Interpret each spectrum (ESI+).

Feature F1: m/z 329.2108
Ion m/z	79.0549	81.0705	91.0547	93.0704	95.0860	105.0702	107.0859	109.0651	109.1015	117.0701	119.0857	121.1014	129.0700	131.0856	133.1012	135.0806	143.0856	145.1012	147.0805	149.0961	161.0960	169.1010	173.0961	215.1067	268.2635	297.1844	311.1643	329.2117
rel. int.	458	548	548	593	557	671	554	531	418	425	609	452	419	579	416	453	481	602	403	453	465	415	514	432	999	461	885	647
assignment	C6H7+	C6H9+	C7H7+	C7H9+	C7H11+	C8H9+	C8H11+	C7H9O+	C8H13+	C9H9+	C9H11+	-	C10H9+	C10H11+	-	C9H11O+	C11H11+	-	-	C10H13O+	C11H13O+	C13H13+	C12H13O+	C14H15O2+	-	C20H25O2+ loss of CH4O	-	C21H29O3+ precursor
What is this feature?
Composition C21H29O3+; not identified further. Estimated probability 1.00. Retention time: 9.7 min.

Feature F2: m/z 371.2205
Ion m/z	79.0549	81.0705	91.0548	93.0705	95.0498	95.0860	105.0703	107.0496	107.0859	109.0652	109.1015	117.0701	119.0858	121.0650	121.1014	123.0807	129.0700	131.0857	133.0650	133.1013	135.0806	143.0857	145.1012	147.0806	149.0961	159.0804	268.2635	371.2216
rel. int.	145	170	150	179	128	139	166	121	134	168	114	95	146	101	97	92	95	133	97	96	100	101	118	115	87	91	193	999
assignment	C6H7+	C6H9+	C7H7+	C7H9+	C6H7O+	C7H11+	C8H9+	C7H7O+	C8H11+	C7H9O+	C8H13+	C9H9+	C9H11+	C8H9O+	-	C8H11O+	C10H9+	C10H11+	C9H9O+	-	C9H11O+	C11H11+	-	-	C10H13O+	C11H11O+	-	C23H31O4+ precursor
What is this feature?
Likely formula C23H30O4 ([M+H]+, ion C23H31O4+). Estimated probability 0.77. Retention time: 9.9 min.

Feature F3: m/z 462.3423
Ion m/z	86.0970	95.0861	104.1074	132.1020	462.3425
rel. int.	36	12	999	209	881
assignment	-	-	C5H14NO+	C6H14NO2+	C24H48NO7+ precursor
What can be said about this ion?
[M+H]+ of C24H47NO7; a weak lead is LDGCC 14:0, CCCCCCCCCCCCCC(=O)OCC(O)COC(OCC[N+](C)(C)C)C(=O)[O-] or something close to it. Estimated probability 0.63. Retention time: 9.9 min.
Structure candidates for C24H47NO7 [M+H]+, most likely first: 63% LDGCC 14:0, CCCCCCCCCCCCCC(=O)OCC(O)COC(OCC[N+](C)(C)C)C(=O)[O-] | 37% not listed

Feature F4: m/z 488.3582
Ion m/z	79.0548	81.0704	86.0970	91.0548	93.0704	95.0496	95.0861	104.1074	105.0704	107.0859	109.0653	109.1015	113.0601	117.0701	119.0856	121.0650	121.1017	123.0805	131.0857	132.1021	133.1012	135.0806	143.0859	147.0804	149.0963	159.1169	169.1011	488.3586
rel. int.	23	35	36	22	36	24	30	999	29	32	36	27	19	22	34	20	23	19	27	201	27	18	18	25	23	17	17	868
assignment	-	-	-	-	-	-	-	C5H14NO+	-	-	-	-	-	-	-	-	-	-	-	C6H14NO2+	-	-	-	-	-	-	-	C26H50NO7+ precursor
Which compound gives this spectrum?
Likely CCCCCCC=CCCCCCCCC(=O)OCC(O)COC(OCC[N+](C)(C)C)C(=O)[O-] or a close isomer (C26H49NO7, [M+H]+). Estimated probability 0.73. Retention time: 10.0 min.
Structure candidates for C26H49NO7 [M+H]+, most likely first: 73% CCCCCCC=CCCCCCCCC(=O)OCC(O)COC(OCC[N+](C)(C)C)C(=O)[O-] | 27% not listed

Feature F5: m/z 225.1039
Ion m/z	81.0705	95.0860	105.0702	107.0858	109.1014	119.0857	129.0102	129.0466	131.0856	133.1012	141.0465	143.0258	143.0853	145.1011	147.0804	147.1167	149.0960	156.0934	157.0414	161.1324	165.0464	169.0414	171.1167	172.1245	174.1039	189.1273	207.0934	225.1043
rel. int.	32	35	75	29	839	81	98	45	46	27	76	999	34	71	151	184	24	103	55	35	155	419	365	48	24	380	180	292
assignment	-	-	C8H9+	-	C8H13+	C9H11+	C6H6ClO+ loss of C7H12	C7H10Cl+ loss of C6H8O	C10H11+ loss of C3H7ClO	-	C8H10Cl+ loss of C5H8O	C7H8ClO+ loss of C6H10	-	-	-	C11H15+ loss of C2H3ClO	-	-	C8H10ClO+ loss of C5H8	-	C10H10Cl+ loss of C3H8O	C9H10ClO+ loss of C4H8	C13H15+ loss of H3ClO	-	-	C13H17O+ loss of HCl	C13H16Cl+ loss of H2O	C13H18ClO+ precursor
What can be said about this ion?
Likely formula C13H17ClO ([M+H]+, ion C13H18ClO+). Estimated probability 0.79. Retention time: 10.0 min.

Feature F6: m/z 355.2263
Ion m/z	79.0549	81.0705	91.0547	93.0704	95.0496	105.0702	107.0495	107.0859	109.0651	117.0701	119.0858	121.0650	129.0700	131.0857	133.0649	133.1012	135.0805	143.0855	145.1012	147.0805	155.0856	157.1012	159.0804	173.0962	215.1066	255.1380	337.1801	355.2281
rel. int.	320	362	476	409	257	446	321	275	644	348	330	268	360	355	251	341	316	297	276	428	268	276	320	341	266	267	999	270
assignment	C6H7+	C6H9+	C7H7+	C7H9+	C6H7O+	C8H9+	C7H7O+	C8H11+	C7H9O+	C9H9+	C9H11+	C8H9O+	C10H9+	C10H11+	C9H9O+	-	C9H11O+	C11H11+	-	-	C12H11+	C12H13+	C11H11O+	C12H13O+	C14H15O2+	C17H19O2+	-	C23H31O3+ precursor
Best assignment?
Composition C23H31O3+; not identified further. Estimated probability 1.00. Retention time: 10.0 min.

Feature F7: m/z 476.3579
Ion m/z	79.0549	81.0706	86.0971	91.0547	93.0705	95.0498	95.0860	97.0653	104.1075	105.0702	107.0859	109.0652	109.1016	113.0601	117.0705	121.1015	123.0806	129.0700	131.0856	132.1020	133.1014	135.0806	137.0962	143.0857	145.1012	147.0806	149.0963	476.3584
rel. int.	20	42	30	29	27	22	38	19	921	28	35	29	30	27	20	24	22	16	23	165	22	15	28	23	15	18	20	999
assignment	-	C6H9+	-	-	-	-	C7H11+	-	C5H14NO+	-	-	-	-	-	-	-	-	-	-	C6H14NO2+	-	-	-	-	-	-	-	C25H50NO7+ precursor
Annotation?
Tentative composition C25H50NO7+. Estimated probability 0.70. Retention time: 10.1 min.
Structure candidates for C25H49NO7 [M+H]+, most likely first: 27% CCCCCCCCCCCCCCC(=O)OCC(O)COC(OCC[N+](C)(C)C)C(=O)[O-] | 73% not listed

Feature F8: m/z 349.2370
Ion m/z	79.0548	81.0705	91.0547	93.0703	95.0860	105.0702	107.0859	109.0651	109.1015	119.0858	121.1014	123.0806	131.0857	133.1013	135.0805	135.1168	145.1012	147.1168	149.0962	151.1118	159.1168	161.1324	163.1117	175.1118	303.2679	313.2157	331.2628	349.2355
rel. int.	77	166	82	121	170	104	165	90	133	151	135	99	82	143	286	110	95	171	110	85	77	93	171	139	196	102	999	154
assignment	C6H7+	C6H9+	C7H7+	C7H9+	C7H11+	C8H9+	C8H11+	C7H9O+	C8H13+	C9H11+	-	C8H11O+	C10H11+	-	C9H11O+	C10H15+	-	C11H15+	C10H13O+	C10H15O+	C12H15+	C12H17+	C11H15O+	C12H15O+	-	C21H29O2+ loss of 2 H2O	-	C21H33O4+ precursor
Annotation?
Composition C21H33O4+; not identified further. Estimated probability 1.00. Retention time: 10.1 min.

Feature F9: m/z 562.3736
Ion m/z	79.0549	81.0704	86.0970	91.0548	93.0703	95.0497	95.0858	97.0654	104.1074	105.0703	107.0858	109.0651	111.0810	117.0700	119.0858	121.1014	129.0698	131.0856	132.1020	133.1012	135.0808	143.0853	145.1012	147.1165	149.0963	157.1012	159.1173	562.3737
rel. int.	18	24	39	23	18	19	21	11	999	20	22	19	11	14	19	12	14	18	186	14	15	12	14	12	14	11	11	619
assignment	-	-	-	-	-	-	-	-	C5H14NO+	-	-	-	-	-	-	-	-	-	C6H14NO2+	-	-	-	-	-	-	-	-	C32H52NO7+ precursor
Which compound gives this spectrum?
[M+H]+ of C32H51NO7; a weak lead is LDGCC 22:6, CCC=CCC=CCC=CCC=CCC=CCC=CCCC(=O)OCC(O)COC(OCC[N+](C)(C)C)C(=O)[O-] or something close to it. Estimated probability 0.66. Retention time: 10.1 min.
Structure candidates for C32H51NO7 [M+H]+, most likely first: 66% LDGCC 22:6, CCC=CCC=CCC=CCC=CCC=CCC=CCCC(=O)OCC(O)COC(OCC[N+](C)(C)C)C(=O)[O-] | 3% CCC=CCC=CCC=CCC=CCC=CCC=CCCC(=O)OC(CO)COC(OCC[N+](C)(C)C)C(=O)[O-] (in silico) | 31% not listed

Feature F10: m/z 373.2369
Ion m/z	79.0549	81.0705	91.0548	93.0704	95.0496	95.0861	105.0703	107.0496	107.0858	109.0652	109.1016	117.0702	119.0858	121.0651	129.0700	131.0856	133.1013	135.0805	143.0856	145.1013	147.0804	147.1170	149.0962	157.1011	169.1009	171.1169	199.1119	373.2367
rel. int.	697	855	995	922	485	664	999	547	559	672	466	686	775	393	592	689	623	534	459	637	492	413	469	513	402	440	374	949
assignment	C6H7+	C6H9+	C7H7+	C7H9+	C6H7O+	C7H11+	C8H9+	C7H7O+	C8H11+	C7H9O+	C8H13+	C9H9+	C9H11+	C8H9O+	C10H9+	C10H11+	-	C9H11O+	C11H11+	-	-	C11H15+	C10H13O+	C12H13+	C13H13+	C13H15+	C14H15O+	C23H33O4+ precursor
Identity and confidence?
[M+H]+ of C23H32O4; a weak lead is Prorenoate, CC12CCC(=O)C=C1C1CC1C1C2CCC2(C)C1CCC2(O)CCC(=O)O or something close to it. Estimated probability 0.50. Retention time: 10.2 min.
Structure candidates for C23H32O4 [M+H]+, most likely first: 16% Prorenoate, CC12CCC(=O)C=C1C1CC1C1C2CCC2(C)C1CCC2(O)CCC(=O)O | 6% CCC=CCC(O)C=CC=CCC=CC=CC(C=O)CC=CCCOC=O | 78% not listed

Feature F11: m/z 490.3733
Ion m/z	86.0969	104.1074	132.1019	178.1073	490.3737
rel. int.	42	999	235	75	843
assignment	C5H12N+	C5H14NO+	C6H14NO2+	C7H16NO4+	C26H52NO7+ precursor
Identity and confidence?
Likely LDGCC 16:0, CCCCCCCCCCCCCCCC(=O)OCC(O)COC(OCC[N+](C)(C)C)C(=O)[O-] or a close isomer (C26H51NO7, [M+H]+). Estimated probability 0.84. Retention time: 10.2 min.
Structure candidates for C26H51NO7 [M+H]+, most likely first: 84% LDGCC 16:0, CCCCCCCCCCCCCCCC(=O)OCC(O)COC(OCC[N+](C)(C)C)C(=O)[O-] | 16% not listed

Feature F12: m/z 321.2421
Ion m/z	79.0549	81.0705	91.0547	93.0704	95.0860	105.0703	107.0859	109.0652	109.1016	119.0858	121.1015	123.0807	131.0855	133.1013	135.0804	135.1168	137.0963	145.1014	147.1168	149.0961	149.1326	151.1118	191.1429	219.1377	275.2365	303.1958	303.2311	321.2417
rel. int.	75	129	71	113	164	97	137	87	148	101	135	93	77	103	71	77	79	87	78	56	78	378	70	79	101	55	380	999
assignment	C6H7+	C6H9+	C7H7+	C7H9+	C7H11+	C8H9+	C8H11+	C7H9O+	C8H13+	C9H11+	-	C8H11O+	C10H11+	-	C9H11O+	C10H15+	C9H13O+	-	C11H15+	C10H13O+	C11H17+	C10H15O+	C13H19O+	C14H19O2+	C19H31O+ loss of CH2O2	-	-	C20H33O3+ precursor
Best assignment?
Likely formula C20H32O3 ([M+H]+, ion C20H33O3+). Estimated probability 0.83. Retention time: 10.3 min.
Structure candidates for C20H32O3 [M+H]+, most likely first: 35% 11-(3,4-dimethyl-5-propylfuran-2-yl)undec-10-enoic acid, CCCc1oc(C=CCCCCCCCCC(=O)O)c(C)c1C | 16% 6-Oxocativic acid, CC1=CC(=O)C2C(C)(C)CCCC2(C)C1CCC(C)CC(=O)O | 49% not listed

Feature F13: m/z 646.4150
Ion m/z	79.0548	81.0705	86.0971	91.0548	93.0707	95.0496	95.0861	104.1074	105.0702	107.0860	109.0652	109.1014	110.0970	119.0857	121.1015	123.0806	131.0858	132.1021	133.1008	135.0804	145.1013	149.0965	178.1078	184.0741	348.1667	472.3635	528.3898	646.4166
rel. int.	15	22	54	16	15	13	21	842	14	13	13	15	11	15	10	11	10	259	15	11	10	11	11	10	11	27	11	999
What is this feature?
By mass alone: 132.1021 C6H14NO2+, 104.1074 C5H14NO+, 86.0971 C5H12N+. Formula candidates: C33H60NO11+ (score 0.67, explains 93%). Retention time: 10.3 min.

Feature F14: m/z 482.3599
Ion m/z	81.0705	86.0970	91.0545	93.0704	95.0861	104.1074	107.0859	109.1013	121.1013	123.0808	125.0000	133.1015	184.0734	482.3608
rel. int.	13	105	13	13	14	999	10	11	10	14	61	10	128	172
assignment	-	C5H12N+	-	-	-	C5H14NO+	-	-	-	-	C2H6O4P+	-	C5H15NO4P+	C24H53NO6P+ precursor
What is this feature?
Probably LPC O-16:0, C24H52NO6P, as [M+H]+. Estimated probability 0.84. Retention time: 10.4 min.

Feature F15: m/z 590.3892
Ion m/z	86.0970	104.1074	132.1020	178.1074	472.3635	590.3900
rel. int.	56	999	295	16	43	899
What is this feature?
By mass alone: 132.1020 C6H14NO2+, 104.1074 C5H14NO+, 86.0970 C5H12N+. Formula candidates: C30H56NO10+ (score 0.83, explains 100%). Retention time: 10.4 min.

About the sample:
Source given for the study: environmental samples
Acquired on: Q Exactive
Material: seawater dissolved organic matter
Method: IODA acquisition, positive mode
Data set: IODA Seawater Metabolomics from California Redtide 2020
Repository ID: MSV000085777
